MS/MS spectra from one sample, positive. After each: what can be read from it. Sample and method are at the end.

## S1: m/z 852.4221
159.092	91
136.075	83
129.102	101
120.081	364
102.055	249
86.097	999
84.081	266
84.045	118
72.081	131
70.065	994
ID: Likely formula C39H59N9O11 ([M+Na]+, ion C39H59N9NaO11+). Another ion of the same compound would help confirm this. Elutes at 202 s.
Assigned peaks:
159.092: C10H11N2+
136.075: C8H10NO+
120.081: C8H10N+
102.055: C4H8NO2+
86.097: C5H12N+
84.081: C5H10N+
84.045: C4H6NO+
72.081: C4H10N+
70.065: C4H8N+

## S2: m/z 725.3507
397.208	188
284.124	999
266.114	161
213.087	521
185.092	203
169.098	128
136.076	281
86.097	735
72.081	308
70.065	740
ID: Likely formula C36H48N6O10 ([M+H]+, ion C36H49N6O10+). Elutes at 203 s.
Assigned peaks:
284.124: C12H18N3O5+
266.114: C12H16N3O4+
213.087: C9H13N2O4+
185.092: C8H13N2O3+
169.098: C8H13N2O2+
136.076: C8H10NO+
86.097: C5H12N+
72.081: C4H10N+
70.065: C4H8N+
Chance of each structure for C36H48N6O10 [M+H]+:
0.13 CCC(C)C(NC(=O)C(C)NC(=O)C1CCCN1C(=O)C(N)CC(=O)O)C(=O)NC(Cc1ccc(O)cc1)C(=O)NC(Cc1ccccc1)C(=O)O (in silico)
0.87 something else

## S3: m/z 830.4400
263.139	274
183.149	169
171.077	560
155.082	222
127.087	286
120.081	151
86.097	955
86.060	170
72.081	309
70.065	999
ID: Likely formula C39H59N9O11 ([M+H]+, ion C39H60N9O11+). Elutes at 203 s.
Assigned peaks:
263.139: C14H19N2O3+
183.149: C10H19N2O+
171.077: C7H11N2O3+
155.082: C7H11N2O2+
127.087: C6H11N2O+
120.081: C8H10N+
86.097: C5H12N+
86.060: C4H8NO+
72.081: C4H10N+
70.065: C4H8N+

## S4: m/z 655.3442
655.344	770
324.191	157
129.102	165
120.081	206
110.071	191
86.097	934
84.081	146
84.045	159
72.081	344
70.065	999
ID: Likely formula C31H48N6O8 ([M+Na]+, ion C31H48N6NaO8+). Another ion of the same compound would help confirm this. Elutes at 204 s.
Assigned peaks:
655.344: precursor
120.081: C8H10N+
110.071: C5H8N3+
86.097: C5H12N+
84.081: C5H10N+
84.045: C4H6NO+
72.081: C4H10N+
70.065: C4H8N+

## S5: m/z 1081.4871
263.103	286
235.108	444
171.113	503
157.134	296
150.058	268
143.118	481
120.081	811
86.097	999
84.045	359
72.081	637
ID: Low-mass fragments fit 171.113 C8H15N2O2+, 157.134 C8H17N2O+, 143.118 C7H15N2O+, 120.081 C8H10N+, 86.097 C5H12N+, 84.045 C4H6NO+, 72.081 C4H10N+. Possible markers: 120.081 (phenylalanine immonium), 86.097 (leucine or isoleucine immonium), 84.045 (glutamate or glutamine fragment). No formula scored well. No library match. Elutes at 204 s.

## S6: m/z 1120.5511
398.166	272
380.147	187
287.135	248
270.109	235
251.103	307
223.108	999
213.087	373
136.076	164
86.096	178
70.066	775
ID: Low-mass fragments fit 136.076 C8H10NO+, 86.096 C5H12N+, 70.066 C4H8N+. Possible markers: 136.076 (tyrosine immonium), 86.096 (leucine or isoleucine immonium), 70.066 (proline immonium). No formula scored well. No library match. Elutes at 204 s.

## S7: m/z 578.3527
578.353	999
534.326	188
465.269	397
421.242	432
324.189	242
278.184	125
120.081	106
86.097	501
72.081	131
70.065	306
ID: Likely formula C27H49N5O7 ([M+Na]+, ion C27H49N5NaO7+). Elutes at 207 s.
Assigned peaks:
578.353: precursor
534.326: C25H45N5NaO6+ (loss of C2H4O)
465.269: C21H38N4NaO6+
421.242: C19H34N4NaO5+
324.189: C14H27N3NaO4+
278.184: C13H25N3NaO2+
120.081: C8H10N+
86.097: C5H12N+
72.081: C4H10N+
70.065: C4H8N+

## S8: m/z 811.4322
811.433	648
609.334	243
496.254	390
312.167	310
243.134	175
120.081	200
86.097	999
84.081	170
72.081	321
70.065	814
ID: Likely formula C38H60N8O10 ([M+Na]+, ion C38H60N8NaO10+). Another ion of the same compound would help confirm this. Elutes at 207 s.
Assigned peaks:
811.433: precursor
243.134: C11H19N2O4+
120.081: C8H10N+
86.097: C5H12N+
84.081: C5H10N+
72.081: C4H10N+
70.065: C4H8N+

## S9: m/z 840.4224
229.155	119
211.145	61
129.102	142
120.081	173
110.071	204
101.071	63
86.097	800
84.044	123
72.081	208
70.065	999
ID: Ion formula probably C38H59N9NaO11+. Another ion of the same compound would help confirm this. Elutes at 207 s.
Assigned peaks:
229.155: C11H21N2O3+
211.145: C11H19N2O2+
120.081: C8H10N+
110.071: C5H8N3+
101.071: C4H9N2O+
86.097: C5H12N+
84.044: C4H6NO+
72.081: C4H10N+
70.065: C4H8N+

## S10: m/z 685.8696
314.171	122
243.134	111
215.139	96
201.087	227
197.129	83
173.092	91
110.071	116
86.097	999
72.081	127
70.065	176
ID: Low-mass fragments fit 173.092 C7H13N2O3+, 110.071 C5H8N3+, 86.097 C5H12N+, 72.081 C4H10N+, 70.065 C4H8N+. Possible markers: 86.097 (leucine or isoleucine immonium), 70.065 (proline immonium). No formula scored well. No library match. Elutes at 208 s.

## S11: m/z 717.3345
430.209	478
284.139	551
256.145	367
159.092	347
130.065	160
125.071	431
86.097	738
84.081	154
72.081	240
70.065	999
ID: Likely formula C36H44N8O8 ([M+H]+, ion C36H45N8O8+). Elutes at 208 s.
Assigned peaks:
430.209: C21H28N5O5+
284.139: C16H18N3O2+
256.145: C15H18N3O+
159.092: C10H11N2+
130.065: C9H8N+
125.071: C6H9N2O+
86.097: C5H12N+
84.081: C5H10N+
72.081: C4H10N+
70.065: C4H8N+
Chance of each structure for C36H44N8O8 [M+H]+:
0.16 CC(O)C(N)C(=O)NC(Cc1c[nH]c2ccccc12)C(=O)N1CCCC1C(=O)NC(Cc1c[nH]c2ccccc12)C(=O)NC(CCC(N)=O)C(=O)O (in silico)
0.84 something else

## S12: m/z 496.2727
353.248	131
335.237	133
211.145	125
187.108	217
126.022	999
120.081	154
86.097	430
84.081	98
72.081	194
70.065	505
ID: Likely formula C26H41NO6S ([M+H]+, ion C26H42NO6S+). Class: Steroids and steroid derivatives. Elutes at 208 s.
Assigned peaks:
353.248: C24H33O2+
335.237: C24H31O+
126.022: C2H8NO3S+
120.081: C8H10N+
86.097: C5H12N+
84.081: C5H10N+
72.081: C4H10N+
70.065: C4H8N+

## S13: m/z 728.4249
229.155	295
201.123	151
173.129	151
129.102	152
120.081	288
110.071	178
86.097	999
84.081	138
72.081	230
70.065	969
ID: Low-mass fragments fit 173.129 C8H17N2O2+, 120.081 C8H10N+, 110.071 C5H8N3+, 86.097 C5H12N+, 84.081 C5H10N+, 72.081 C4H10N+, 70.065 C4H8N+. Possible markers: 120.081 (phenylalanine immonium), 110.071 (histidine immonium), 86.097 (leucine or isoleucine immonium). No formula scored well. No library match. Elutes at 209 s.

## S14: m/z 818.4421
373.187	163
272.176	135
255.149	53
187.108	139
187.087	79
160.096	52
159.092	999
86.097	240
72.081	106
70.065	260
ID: Ion formula probably C38H60N9O11+. Elutes at 209 s.
Assigned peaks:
272.176: C16H22N3O+
255.149: C16H19N2O+
187.108: C8H15N2O3+
187.087: C11H11N2O+
159.092: C10H11N2+
86.097: C5H12N+
72.081: C4H10N+
70.065: C4H8N+

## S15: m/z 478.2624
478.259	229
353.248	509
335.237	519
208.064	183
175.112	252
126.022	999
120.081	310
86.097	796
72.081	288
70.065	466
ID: Ion formula probably C26H40NO5S+. Class: Steroids and steroid derivatives. Elutes at 209 s.
Assigned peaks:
478.259: precursor
353.248: C24H33O2+
335.237: C24H31O+
208.064: C7H14NO4S+
175.112: C12H15O+
126.022: C2H8NO3S+
120.081: C8H10N+
86.097: C5H12N+
72.081: C4H10N+
70.065: C4H8N+

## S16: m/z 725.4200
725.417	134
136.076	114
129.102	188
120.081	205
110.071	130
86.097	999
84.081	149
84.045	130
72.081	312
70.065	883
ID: Ion formula probably C33H57N8O10+. Another ion of the same compound would help confirm this. Elutes at 211 s.
Assigned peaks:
725.417: precursor
136.076: C8H10NO+
120.081: C8H10N+
110.071: C5H8N3+
86.097: C5H12N+
84.081: C5H10N+
84.045: C4H6NO+
72.081: C4H10N+
70.065: C4H8N+

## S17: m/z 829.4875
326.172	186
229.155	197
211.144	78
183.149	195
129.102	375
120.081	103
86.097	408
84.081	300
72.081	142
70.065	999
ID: Low-mass fragments fit 120.081 C8H10N+, 86.097 C5H12N+, 84.081 C5H10N+, 72.081 C4H10N+, 70.065 C4H8N+. Possible markers: 86.097 (leucine or isoleucine immonium), 84.081 (lysine or pipecolate immonium), 70.065 (proline immonium). No formula scored well. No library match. Elutes at 212 s.

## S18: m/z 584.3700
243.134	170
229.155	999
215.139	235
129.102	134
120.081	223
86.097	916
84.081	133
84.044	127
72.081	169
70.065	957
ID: Low-mass fragments fit 120.081 C8H10N+, 86.097 C5H12N+, 84.081 C5H10N+, 84.044 C4H6NO+, 72.081 C4H10N+, 70.065 C4H8N+. Possible markers: 120.081 (phenylalanine immonium), 86.097 (leucine or isoleucine immonium), 70.065 (proline immonium). Tentative formulas, best first: C33H50N3O6+ 0.11. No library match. Elutes at 212 s.

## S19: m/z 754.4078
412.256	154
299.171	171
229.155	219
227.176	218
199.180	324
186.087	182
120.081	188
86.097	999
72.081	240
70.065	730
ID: Likely formula C36H57N7O9 ([M+Na]+, ion C36H57N7NaO9+). Another ion of the same compound would help confirm this. Elutes at 213 s.
Assigned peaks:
229.155: C11H21N2O3+
199.180: C11H23N2O+
186.087: C7H12N3O3+
120.081: C8H10N+
86.097: C5H12N+
72.081: C4H10N+
70.065: C4H8N+

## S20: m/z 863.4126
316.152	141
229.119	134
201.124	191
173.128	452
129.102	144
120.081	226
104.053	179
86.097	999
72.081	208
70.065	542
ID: Low-mass fragments fit 173.128 C8H17N2O2+, 120.081 C8H10N+, 86.097 C5H12N+, 72.081 C4H10N+, 70.065 C4H8N+. Possible markers: 120.081 (phenylalanine immonium), 86.097 (leucine or isoleucine immonium), 70.065 (proline immonium). No formula scored well. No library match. Elutes at 213 s.

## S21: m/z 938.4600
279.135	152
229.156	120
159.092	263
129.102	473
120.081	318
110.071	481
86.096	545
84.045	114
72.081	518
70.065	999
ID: Low-mass fragments fit 159.092 C10H11N2+, 120.081 C8H10N+, 110.071 C5H8N3+, 86.096 C5H12N+, 84.045 C4H6NO+, 72.081 C4H10N+, 70.065 C4H8N+. Possible markers: 159.092 (tryptophan immonium), 120.081 (phenylalanine immonium), 110.071 (histidine immonium). No formula scored well. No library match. Elutes at 213 s.

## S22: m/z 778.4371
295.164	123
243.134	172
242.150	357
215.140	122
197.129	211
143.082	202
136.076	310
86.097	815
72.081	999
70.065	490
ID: Ion formula probably C37H60N7O11+. Elutes at 214 s.
Assigned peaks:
243.134: C11H19N2O4+
242.150: C11H20N3O3+
215.140: C10H19N2O3+
197.129: C10H17N2O2+
143.082: C6H11N2O2+
136.076: C8H10NO+
86.097: C5H12N+
72.081: C4H10N+
70.065: C4H8N+

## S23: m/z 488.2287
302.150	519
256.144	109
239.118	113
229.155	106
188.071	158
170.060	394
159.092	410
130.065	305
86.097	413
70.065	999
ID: Likely NC(Cc1c[nH]c2ccccc12)C(=O)N1CCCC1C(=O)NC(Cc1c[nH]c2ccccc12)C(=O)O or a close isomer (C27H29N5O4, [M+H]+). Elutes at 215 s.
Assigned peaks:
302.150: C16H20N3O3+
256.144: C15H18N3O+
239.118: C15H15N2O+
229.155: C11H21N2O3+
188.071: C11H10NO2+
170.060: C11H8NO+
159.092: C10H11N2+
130.065: C9H8N+
86.097: C5H12N+
70.065: C4H8N+
Chance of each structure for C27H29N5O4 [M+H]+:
0.74 NC(Cc1c[nH]c2ccccc12)C(=O)N1CCCC1C(=O)NC(Cc1c[nH]c2ccccc12)C(=O)O
0.26 something else

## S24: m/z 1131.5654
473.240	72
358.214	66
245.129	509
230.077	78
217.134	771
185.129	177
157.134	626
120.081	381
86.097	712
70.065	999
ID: Low-mass fragments fit 157.134 C8H17N2O+, 120.081 C8H10N+, 86.097 C5H12N+, 70.065 C4H8N+. Possible markers: 120.081 (phenylalanine immonium), 86.097 (leucine or isoleucine immonium), 70.065 (proline immonium). No formula scored well. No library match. Elutes at 216 s.

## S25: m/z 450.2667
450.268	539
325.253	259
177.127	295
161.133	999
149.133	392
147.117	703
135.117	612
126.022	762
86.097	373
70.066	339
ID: Tentatively CC(CC(=O)NCCS(=O)(=O)O)C1CCC2C3C(O)CC4CC(O)CCC4(C)C3CCC12C or a related isomer (C25H43NO6S, [M+H-2H2O]+). Class: Steroids and steroid derivatives. Elutes at 216 s.
Assigned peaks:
450.268: precursor
325.253: C23H33O+
177.127: C12H17O+
161.133: C12H17+
149.133: C11H17+
147.117: C11H15+
135.117: C10H15+
126.022: C2H8NO3S+
86.097: C5H12N+
70.066: C4H8N+

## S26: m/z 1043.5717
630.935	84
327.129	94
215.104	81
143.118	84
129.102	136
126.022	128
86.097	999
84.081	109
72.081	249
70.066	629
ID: Low-mass fragments fit 143.118 C7H15N2O+, 86.097 C5H12N+, 84.081 C5H10N+, 72.081 C4H10N+, 70.066 C4H8N+. Possible markers: 86.097 (leucine or isoleucine immonium), 70.066 (proline immonium). No formula scored well. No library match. Elutes at 216 s.

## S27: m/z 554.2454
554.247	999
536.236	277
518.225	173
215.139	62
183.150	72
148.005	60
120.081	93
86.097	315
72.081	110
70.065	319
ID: Neutral losses: H2O to 536.236, 2 H2O to 518.225. Low-mass fragments fit 120.081 C8H10N+, 86.097 C5H12N+, 72.081 C4H10N+, 70.065 C4H8N+. Possible markers: 120.081 (phenylalanine immonium), 86.097 (leucine or isoleucine immonium), 70.065 (proline immonium). No formula scored well. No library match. Elutes at 217 s.

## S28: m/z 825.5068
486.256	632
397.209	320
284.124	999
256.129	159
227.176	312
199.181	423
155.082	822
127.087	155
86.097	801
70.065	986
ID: Ion formula probably C39H69N8O11+. Elutes at 217 s.
Assigned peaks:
486.256: C21H36N5O8+
284.124: C12H18N3O5+
256.129: C11H18N3O4+
227.176: C12H23N2O2+
199.181: C11H23N2O+
155.082: C7H11N2O2+
127.087: C6H11N2O+
86.097: C5H12N+
70.065: C4H8N+

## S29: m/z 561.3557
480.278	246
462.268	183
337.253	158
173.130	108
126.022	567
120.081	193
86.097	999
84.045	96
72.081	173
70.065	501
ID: Ion formula probably C28H53N2O7S+. Elutes at 218 s.
Assigned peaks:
480.278: C26H42NO5S+ (loss of C2H11NO2)
462.268: C26H40NO4S+ (loss of C2H13NO3)
337.253: C16H37N2O3S+
126.022: C2H8NO3S+
120.081: C8H10N+
86.097: C5H12N+
84.045: C4H6NO+
72.081: C4H10N+
70.065: C4H8N+
Chance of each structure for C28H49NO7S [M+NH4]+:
0.10 CCC1C(O)C2C3CCC(C(C)CCC(=O)NCCS(=O)(=O)O)C3(C)CC(O)C2C2(C)CCC(O)CC12
0.06 COC1(OC)CCC2(C)C(CC(O)C3C2CCC2(C)C(C(C)CCC(=O)NCCS(=O)(=O)O)CCC32)C1 (in silico)
0.84 something else

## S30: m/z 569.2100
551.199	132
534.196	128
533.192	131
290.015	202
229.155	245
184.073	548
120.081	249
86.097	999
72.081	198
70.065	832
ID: Neutral losses: H2O to 551.199. Low-mass fragments fit 120.081 C8H10N+, 86.097 C5H12N+, 72.081 C4H10N+, 70.065 C4H8N+. Possible markers: 120.081 (phenylalanine immonium), 70.065 (proline immonium). Tentative formulas, best first: C27H34N2NaO10+ 0.47; C22H38N2O13P+ 0.12. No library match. Elutes at 218 s.

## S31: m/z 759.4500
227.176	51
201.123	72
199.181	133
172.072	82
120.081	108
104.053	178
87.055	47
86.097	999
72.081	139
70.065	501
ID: Low-mass fragments fit 172.072 C6H10N3O3+, 120.081 C8H10N+, 86.097 C5H12N+, 72.081 C4H10N+, 70.065 C4H8N+. Possible markers: 86.097 (leucine or isoleucine immonium), 70.065 (proline immonium). No formula scored well. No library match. Elutes at 219 s.

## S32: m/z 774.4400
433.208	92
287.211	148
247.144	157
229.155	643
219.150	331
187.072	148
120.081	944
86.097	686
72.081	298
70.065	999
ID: Likely formula C38H59N7O10 ([M+H]+, ion C38H60N7O10+). Elutes at 219 s.
Assigned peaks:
287.211: C16H25N5+•
247.144: C14H19N2O2+
229.155: C11H21N2O3+
219.150: C13H19N2O+
187.072: C7H11N2O4+
120.081: C8H10N+
86.097: C5H12N+
72.081: C4H10N+
70.065: C4H8N+

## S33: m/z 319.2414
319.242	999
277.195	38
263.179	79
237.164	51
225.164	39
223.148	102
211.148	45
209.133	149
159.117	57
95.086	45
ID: Ion formula probably C24H31+. This spectrum alone may not be enough to confirm it. Elutes at 219 s.
Assigned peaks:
319.242: precursor
277.195: C21H25+ (loss of C3H6)
263.179: C20H23+ (loss of C4H8)
237.164: C18H21+ (loss of C6H10)
225.164: C17H21+ (loss of C7H10)
223.148: C17H19+ (loss of C7H12)
211.148: C16H19+
209.133: C16H17+
159.117: C12H15+
95.086: C7H11+

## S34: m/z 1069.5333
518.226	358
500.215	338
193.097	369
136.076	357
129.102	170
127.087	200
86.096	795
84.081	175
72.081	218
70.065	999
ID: Low-mass fragments fit 136.076 C8H10NO+, 127.087 C6H11N2O+, 86.096 C5H12N+, 84.081 C5H10N+, 72.081 C4H10N+, 70.065 C4H8N+. Possible markers: 136.076 (tyrosine immonium), 86.096 (leucine or isoleucine immonium), 84.081 (lysine or pipecolate immonium). No formula scored well. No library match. Elutes at 220 s.

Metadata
Sample origin: Mus musculus
Mass spectrometer: Q Exactive
Preparation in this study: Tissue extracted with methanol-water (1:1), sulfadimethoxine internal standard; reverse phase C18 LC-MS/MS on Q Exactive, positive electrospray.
This injection: method: reverse phase C18, positive ESI, Q Exactive; extract: methanol-water (1:1); material: duodenum
Project: ABX 3D Mouse Plates 1-16
MassIVE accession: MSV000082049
